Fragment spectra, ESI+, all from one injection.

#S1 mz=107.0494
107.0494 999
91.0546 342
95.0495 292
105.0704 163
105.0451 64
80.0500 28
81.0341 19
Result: Composition C7H7O+; not identified further. Retention time: 0.1 min.

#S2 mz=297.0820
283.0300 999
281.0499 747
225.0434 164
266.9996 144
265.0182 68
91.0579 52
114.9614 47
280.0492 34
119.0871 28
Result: Probably not a sample metabolite as such: iron adduct ion, FeC10H25O4S+. Confidence 0.68. Retention time: 0.1 min.

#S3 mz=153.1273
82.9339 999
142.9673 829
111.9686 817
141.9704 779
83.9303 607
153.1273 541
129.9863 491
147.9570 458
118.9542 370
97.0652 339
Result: Tentative composition C10H17O+. Much of the strong signal is not assigned to this ion. Retention time: 0.1 min.

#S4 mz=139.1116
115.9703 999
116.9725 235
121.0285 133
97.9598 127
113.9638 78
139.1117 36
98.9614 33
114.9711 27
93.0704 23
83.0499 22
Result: Ion C9H15O+, likely [M+H]+ of C9H14O; structure open. Much of the strong signal is not assigned to this ion. Retention time: 0.1 min.

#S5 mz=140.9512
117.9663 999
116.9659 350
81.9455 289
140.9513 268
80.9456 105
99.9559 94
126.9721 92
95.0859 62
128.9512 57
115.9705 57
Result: Likely inorganic or metal-containing ion. Confidence 0.80. Retention time: 0.2 min.

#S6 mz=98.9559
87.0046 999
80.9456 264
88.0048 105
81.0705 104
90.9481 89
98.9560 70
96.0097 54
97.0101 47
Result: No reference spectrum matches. Formula: undetermined. Mass differences fit H2O to 80.9456. Retention time: 0.2 min.

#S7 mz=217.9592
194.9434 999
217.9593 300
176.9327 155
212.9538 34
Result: Likely inorganic or metal-containing ion. Confidence 0.80. Retention time: 0.2 min.

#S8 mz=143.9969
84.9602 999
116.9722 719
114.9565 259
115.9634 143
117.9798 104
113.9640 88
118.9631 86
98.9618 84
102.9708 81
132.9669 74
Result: Likely inorganic or metal-containing ion. Confidence 0.80. Retention time: 0.2 min.

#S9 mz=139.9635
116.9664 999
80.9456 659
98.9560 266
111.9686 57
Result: Likely inorganic or metal-containing ion. Confidence 0.80. Retention time: 0.2 min.

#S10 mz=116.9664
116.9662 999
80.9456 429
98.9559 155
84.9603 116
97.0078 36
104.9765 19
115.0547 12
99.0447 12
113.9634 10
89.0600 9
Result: Likely inorganic or metal-containing ion. Confidence 0.80. Retention time: 0.2 min.

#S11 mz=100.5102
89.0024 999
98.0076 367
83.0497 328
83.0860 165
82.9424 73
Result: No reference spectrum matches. Formula: undetermined. Retention time: 0.2 min.

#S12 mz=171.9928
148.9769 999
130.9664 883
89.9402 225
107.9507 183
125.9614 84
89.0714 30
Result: Likely inorganic or metal-containing ion. Confidence 0.80. Retention time: 0.2 min.

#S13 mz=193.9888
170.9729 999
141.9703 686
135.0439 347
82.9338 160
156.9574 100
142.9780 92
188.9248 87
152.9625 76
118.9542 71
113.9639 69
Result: Likely inorganic or metal-containing ion. Confidence 0.80. Retention time: 0.2 min.

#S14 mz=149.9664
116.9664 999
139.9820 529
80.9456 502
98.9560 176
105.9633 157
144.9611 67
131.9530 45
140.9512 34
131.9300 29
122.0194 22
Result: Likely inorganic or metal-containing ion. Confidence 0.80. Retention time: 0.2 min.

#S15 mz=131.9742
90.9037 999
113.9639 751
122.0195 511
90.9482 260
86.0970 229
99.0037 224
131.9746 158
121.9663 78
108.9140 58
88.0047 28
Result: Likely inorganic or metal-containing ion. Confidence 0.80. Retention time: 0.2 min.

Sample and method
Organism or sample type: Streptomyces albus
Acquired on: Q Exactive
Preparation in this study: Grown on ISP2 agar for 6 days; extracted with butanol or methanol; analysed on a Q Exactive.
Medium: ISP2 agar
Strain: ATCC 21838
Time: 6 days
Title: Streptomyces albus ATCC 21838
Repository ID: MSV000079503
